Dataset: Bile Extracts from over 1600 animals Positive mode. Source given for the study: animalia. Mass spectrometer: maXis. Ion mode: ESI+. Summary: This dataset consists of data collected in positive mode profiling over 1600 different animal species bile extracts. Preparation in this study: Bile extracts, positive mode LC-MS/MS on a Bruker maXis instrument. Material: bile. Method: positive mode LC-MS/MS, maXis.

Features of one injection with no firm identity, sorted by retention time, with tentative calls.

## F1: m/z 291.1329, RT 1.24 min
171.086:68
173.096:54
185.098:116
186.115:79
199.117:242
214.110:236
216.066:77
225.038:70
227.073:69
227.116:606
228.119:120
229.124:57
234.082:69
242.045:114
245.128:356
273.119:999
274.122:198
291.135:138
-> Ion formula C15H19N2O4+; adduct and structure open. A better scan would help confirm this.

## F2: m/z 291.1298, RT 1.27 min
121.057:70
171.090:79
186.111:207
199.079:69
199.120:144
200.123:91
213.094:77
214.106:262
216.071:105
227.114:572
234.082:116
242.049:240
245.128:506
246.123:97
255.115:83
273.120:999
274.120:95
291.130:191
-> Neutral losses: H2O to 273.120, CH2O2 + H2O to 227.114. Candidate ion formulas, none certain: C13H20N2NaO4+ (62% of fragment height).

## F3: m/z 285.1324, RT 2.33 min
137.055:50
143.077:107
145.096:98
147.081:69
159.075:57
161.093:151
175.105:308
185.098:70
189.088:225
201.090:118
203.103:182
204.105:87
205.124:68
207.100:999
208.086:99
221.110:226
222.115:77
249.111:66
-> Tentative composition C14H21O6+. Some main peaks are unassigned, so the spectrum may be mixed.

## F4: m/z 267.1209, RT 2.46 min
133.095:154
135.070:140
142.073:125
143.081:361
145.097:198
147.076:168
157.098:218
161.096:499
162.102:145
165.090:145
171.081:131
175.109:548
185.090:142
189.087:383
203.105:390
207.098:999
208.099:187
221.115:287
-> Tentative composition C14H19O5+. Some main peaks are unassigned, so the spectrum may be mixed.

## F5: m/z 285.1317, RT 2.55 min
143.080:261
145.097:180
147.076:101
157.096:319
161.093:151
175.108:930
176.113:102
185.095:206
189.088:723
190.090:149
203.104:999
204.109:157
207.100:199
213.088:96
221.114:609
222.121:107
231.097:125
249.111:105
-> Tentative composition C14H21O6+. Another ion of the same compound would help confirm this. Some main peaks are unassigned, so the spectrum may be mixed.

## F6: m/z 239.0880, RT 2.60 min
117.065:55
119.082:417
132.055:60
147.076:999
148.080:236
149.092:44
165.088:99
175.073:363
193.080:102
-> Neutral losses: CH2O2 + H2O to 175.073.

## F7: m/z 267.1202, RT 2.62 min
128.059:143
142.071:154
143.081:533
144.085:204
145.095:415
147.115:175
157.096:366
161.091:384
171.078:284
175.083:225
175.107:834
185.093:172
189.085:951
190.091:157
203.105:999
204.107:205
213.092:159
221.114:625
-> Tentative composition C14H19O5+. This spectrum alone may not be enough to confirm it. Some main peaks are unassigned, so the spectrum may be mixed.

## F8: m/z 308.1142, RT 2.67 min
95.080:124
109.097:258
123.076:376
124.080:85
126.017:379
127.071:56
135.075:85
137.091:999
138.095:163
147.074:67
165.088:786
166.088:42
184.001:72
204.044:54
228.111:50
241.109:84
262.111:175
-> Neutral losses: CH2O2 to 262.111.

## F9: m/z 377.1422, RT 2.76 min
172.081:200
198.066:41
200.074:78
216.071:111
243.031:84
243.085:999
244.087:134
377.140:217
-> Tentatively Riboflavin, Cc1cc2nc3c(=O)[nH]c(=O)nc-3n(CC(O)C(O)C(O)CO)c2cc1C (C17H20N4O6, [M+H]+). Class: Pteridines and derivatives. A better scan would help confirm this.
Chance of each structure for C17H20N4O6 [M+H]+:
  70% Riboflavin, Cc1cc2nc3c(=O)[nH]c(=O)nc-3n(CC(O)C(O)C(O)CO)c2cc1C
  5% Cc1cc2nc(-c3nnco3)c(=O)n(CC(O)C(O)C(O)CO)c2cc1C
  4% Cc1cc2nc3[nH]c(=O)n(CC(O)C(O)C(O)CO)c(=O)c3nc2cc1C
  21% none of these
Fragment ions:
  198.066 C11H8N3O+ loss of C6H13NO5

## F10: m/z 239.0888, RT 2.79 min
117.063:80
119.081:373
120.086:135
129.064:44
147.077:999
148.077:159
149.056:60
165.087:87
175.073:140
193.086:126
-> Ion formula C12H15O5+; adduct and structure open. A better scan would help confirm this. Some main peaks are unassigned, so the spectrum may be mixed.

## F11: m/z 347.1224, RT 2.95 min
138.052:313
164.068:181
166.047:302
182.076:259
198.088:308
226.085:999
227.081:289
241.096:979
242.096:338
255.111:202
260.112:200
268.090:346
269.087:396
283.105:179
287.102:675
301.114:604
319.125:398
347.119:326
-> Tentative composition C17H19N2O6+.
Fragment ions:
  226.085 C14H12NO2+ loss of C3H7NO4
  227.081 C13H11N2O2+ loss of C4H8O4
  241.096 C14H13N2O2+ loss of C3H6O4
  255.111 C15H15N2O2+ loss of C2H4O4
  287.102 C15H15N2O4+ loss of C2H4O2
  347.119 precursor

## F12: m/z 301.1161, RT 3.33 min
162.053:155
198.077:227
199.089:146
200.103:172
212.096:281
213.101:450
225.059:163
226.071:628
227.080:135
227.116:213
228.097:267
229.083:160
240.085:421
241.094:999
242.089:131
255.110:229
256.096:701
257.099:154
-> Ion formula C16H17N2O4+; adduct and structure open.

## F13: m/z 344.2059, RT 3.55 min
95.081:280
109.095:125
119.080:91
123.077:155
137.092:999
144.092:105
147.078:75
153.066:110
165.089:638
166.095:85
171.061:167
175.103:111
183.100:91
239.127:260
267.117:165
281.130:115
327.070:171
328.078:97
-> By mass alone: 119.080 C4H11N2O2+.

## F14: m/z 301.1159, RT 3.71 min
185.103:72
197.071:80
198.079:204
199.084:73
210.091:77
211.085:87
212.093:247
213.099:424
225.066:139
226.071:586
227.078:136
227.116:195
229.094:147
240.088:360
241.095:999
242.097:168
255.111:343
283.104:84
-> Likely formula C16H16N2O4 ([M+H]+, ion C16H17N2O4+).
Fragment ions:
  197.071 C12H9N2O+ loss of C4H8O3
  210.091 C14H12NO+ loss of C2H5NO3
  211.085 C13H11N2O+ loss of C3H6O3
  212.093 C10H14NO4+ loss of C6H3N
  225.066 C13H9N2O2+ loss of C3H8O2
  241.095 C14H13N2O2+ loss of C2H4O2
  255.111 C15H15N2O2+ loss of CH2O2

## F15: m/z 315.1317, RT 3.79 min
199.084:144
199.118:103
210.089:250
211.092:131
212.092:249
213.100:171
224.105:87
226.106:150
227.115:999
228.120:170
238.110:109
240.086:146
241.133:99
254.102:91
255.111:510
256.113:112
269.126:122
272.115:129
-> Likely formula C17H18N2O4 ([M+H]+, ion C17H19N2O4+).
Fragment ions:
  199.084 C12H11N2O+ loss of C5H8O3
  210.089 C14H12NO+ loss of C3H7NO3
  212.092 C10H14NO4+ loss of C7H5N
  213.100 C13H13N2O+ loss of C4H6O3
  224.105 C15H14NO+ loss of C2H5NO3
  226.106 C11H16NO4+ loss of C6H3N
  241.133 C15H17N2O+ loss of C2H2O3
  255.111 C15H15N2O2+ loss of C2H4O2
  269.126 C16H17N2O2+ loss of CH2O2

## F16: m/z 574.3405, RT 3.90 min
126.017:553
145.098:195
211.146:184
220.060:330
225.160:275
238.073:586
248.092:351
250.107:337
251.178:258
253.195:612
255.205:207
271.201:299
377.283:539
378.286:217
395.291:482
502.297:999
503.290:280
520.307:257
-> Likely CC(CCC(O)C(C)C(=O)NCCS(=O)(=O)O)C1CCC2C3C(O)CC4CC(O)CCC4(C)C3CC(O)C12C or a close isomer (C29H51NO8S, [M+H]+). Class: Steroids and steroid derivatives.
Fragment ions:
  220.060 C11H10NO4+
  238.073 C8H16NO5S+
  248.092 C13H14NO4+
  250.107 C13H16NO4+
  251.178 C19H23+
  253.195 C19H25+
  395.291 C27H39O2+ loss of C2H13NO6S
  502.297 C29H44NO4S+ loss of H8O4
  520.307 C29H46NO5S+ loss of 3 H2O

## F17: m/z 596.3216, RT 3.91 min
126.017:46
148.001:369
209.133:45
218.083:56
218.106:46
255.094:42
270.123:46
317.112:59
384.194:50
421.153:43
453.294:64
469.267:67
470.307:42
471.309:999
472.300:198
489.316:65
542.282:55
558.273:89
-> Tentative composition C29H51NNaO8S+. Class: Steroids and steroid derivatives.
Fragment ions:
  148.001 C5H3NNaO3+
  472.300 C26H43NNaO5+ loss of C3H8O3S

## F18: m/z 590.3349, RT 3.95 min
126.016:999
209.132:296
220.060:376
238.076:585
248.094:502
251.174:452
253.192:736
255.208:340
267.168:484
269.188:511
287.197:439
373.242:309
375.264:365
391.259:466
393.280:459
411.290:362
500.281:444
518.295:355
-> Likely formula C29H51NO9S ([M+H]+, ion C29H52NO9S+). Class: Steroids and steroid derivatives. A better scan would help confirm this.
Fragment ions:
  209.132 C16H17+
  220.060 C11H10NO4+
  238.076 C8H16NO5S+
  248.094 C10H18NO4S+
  255.208 C19H27+
  269.188 C19H25O+
  373.242 C20H37O4S+
  375.264 C27H35O+
  391.259 C27H35O2+ loss of C2H17NO7S
  518.295 C29H44NO5S+ loss of H8O4

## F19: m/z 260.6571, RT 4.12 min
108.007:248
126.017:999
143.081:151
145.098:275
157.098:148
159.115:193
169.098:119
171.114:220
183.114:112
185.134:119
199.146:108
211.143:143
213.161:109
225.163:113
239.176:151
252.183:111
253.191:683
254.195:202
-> No annotation.

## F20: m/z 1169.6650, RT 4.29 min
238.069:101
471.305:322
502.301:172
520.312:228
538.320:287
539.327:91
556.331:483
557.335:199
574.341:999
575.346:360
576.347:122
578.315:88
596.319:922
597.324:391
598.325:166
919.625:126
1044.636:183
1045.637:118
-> Tentative composition C58H102N2NaO16S2+. Another ion of the same compound would help confirm this. Some main peaks are unassigned, so the spectrum may be mixed.

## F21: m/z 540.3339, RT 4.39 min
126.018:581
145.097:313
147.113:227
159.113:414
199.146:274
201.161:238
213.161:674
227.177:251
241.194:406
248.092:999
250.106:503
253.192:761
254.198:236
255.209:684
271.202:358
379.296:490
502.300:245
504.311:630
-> Tentative composition C29H50NO6S+.
Fragment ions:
  126.018 C5H4NO3+
  199.146 C15H19+
  213.161 C16H21+
  227.177 C17H23+
  241.194 C18H25+
  250.106 C13H16NO4+
  255.209 C19H27+
  379.296 C27H39O+ loss of C2H11NO5S
  504.311 C29H46NO4S+ loss of 2 H2O

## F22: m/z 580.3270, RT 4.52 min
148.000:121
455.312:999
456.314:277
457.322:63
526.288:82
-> Likely formula C29H51NO7S ([M+Na]+, ion C29H51NNaO7S+). Class: Steroids and steroid derivatives.
Chance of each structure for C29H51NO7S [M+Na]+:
  6% CC(CCCC(C)C1CCC2C3C(O)CC4CC(O)CCC4(C)C3CC(O)C12C)C(=O)NCCS(=O)(=O)O
  4% CC(CCCC(C)C1C(O)CC2C3C(O)CC4CC(O)CCC4(C)C3CCC21C)C(=O)NCCS(=O)(=O)O (in silico)
  3% CC(CCC(O)C(C)C1CCC2C3CCC4CC(O)CCC4(C)C3CC(O)C12C)C(=O)NCCS(=O)(=O)O (in silico)
  87% none of these
Fragment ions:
  148.000 C5H3NNaO3+

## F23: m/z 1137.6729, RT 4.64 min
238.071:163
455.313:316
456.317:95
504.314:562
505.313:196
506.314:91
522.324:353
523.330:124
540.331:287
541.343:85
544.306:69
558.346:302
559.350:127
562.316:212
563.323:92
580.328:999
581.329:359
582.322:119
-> Tentative composition C58H102N2NaO14S2+. Some main peaks are unassigned, so the spectrum may be mixed.

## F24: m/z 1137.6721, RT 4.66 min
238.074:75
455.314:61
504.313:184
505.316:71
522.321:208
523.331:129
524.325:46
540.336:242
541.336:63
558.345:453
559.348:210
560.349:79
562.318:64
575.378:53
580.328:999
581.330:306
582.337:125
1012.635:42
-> Tentative composition C58H102N2NaO14S2+. Some main peaks are unassigned, so the spectrum may be mixed.

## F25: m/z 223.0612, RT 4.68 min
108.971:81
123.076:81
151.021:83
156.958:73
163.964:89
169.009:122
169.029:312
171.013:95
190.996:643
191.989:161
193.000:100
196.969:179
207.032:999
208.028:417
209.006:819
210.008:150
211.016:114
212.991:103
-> Reads as siloxane background ion. A better scan would help confirm this.
